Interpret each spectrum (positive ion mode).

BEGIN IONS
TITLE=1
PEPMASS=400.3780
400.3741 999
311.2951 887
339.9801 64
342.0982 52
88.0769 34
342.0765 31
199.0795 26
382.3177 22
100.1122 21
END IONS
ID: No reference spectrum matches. Ranked ion formulas (unconfirmed): C24H50NO3+ (39% of fragment height). The first would be C24H49NO3 as [M+H]+. Observed at 3.0 min.

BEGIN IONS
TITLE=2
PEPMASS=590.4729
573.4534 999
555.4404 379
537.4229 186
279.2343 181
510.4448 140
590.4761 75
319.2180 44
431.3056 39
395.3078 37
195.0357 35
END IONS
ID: Ion formula probably C36H64NO5+. Observed at 2.7 min.
Peaks:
279.2343: C18H31O2+
510.4448: C35H58O2+•
555.4404: C36H59O4+ loss of H2O + NH3
573.4534: C36H61O5+ loss of NH3
590.4761: precursor

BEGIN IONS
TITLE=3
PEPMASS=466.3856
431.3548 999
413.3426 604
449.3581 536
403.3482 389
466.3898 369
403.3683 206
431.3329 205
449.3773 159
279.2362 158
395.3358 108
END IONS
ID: Ion formula probably C28H52NO4+. This scan alone may not settle the call. Observed at 2.4 min.
Peaks:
403.3482: C26H45NO2+•
413.3426: C28H45O2+ loss of 2 H2O + NH3
431.3548: C28H47O3+ loss of H2O + NH3
466.3898: precursor
Possible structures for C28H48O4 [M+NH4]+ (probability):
CC(C)CCCC(C)C1CCC2C(CC(=O)O)C(C3(C)CCC(O)CC3=O)CCC2(C)C1: 0.17
something else: 0.83

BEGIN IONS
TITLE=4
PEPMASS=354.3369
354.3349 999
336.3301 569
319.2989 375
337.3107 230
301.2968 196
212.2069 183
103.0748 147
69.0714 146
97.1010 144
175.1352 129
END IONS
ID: Ion C22H44NO2+, likely [M+H]+ of C22H43NO2; structure open. Observed at 2.7 min.

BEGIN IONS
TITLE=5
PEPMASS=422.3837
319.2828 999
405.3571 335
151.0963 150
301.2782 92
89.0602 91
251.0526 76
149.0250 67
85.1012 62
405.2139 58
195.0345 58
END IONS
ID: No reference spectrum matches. No confident formula. Losses from the precursor: NH3 to 405.3571. Low-mass fragments fit 89.0602 C4H9O2+, 85.1012 C6H13+. Observed at 3.0 min.

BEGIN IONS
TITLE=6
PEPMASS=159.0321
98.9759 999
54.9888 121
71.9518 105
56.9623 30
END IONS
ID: Likely inorganic or metal-containing ion. Observed at 3.1 min.

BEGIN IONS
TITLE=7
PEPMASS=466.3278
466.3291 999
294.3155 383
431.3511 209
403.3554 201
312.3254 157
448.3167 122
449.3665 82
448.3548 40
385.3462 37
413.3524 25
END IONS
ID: Probably LPE O-18:1, C23H48NO6P, as [M+H]+. Observed at 3.0 min.
Peaks:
294.3155: C20H40N+
312.3254: C20H42NO+
448.3167: C23H47NO5P+ loss of H2O
466.3291: precursor

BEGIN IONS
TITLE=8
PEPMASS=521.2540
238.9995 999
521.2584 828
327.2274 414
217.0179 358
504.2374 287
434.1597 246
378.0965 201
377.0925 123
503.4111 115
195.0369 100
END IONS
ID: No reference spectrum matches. Ranked ion formulas (unconfirmed): C27H38KN4O4+ (73% of fragment height). Observed at 2.5 min.

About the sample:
Organism: Homo sapiens
Time: about 3 weeks, before tenth ECT
Treatment: electroconvulsive therapy
Method: QTOF positive mode
Material: blood plasma
Clinical group: treatment-resistant depression
Project: Metabolomics Workbench ST000775 - GNPS - Michigan Biomarkers for Refractory Depression (Bluebird) metabolomics pilot study
Accession: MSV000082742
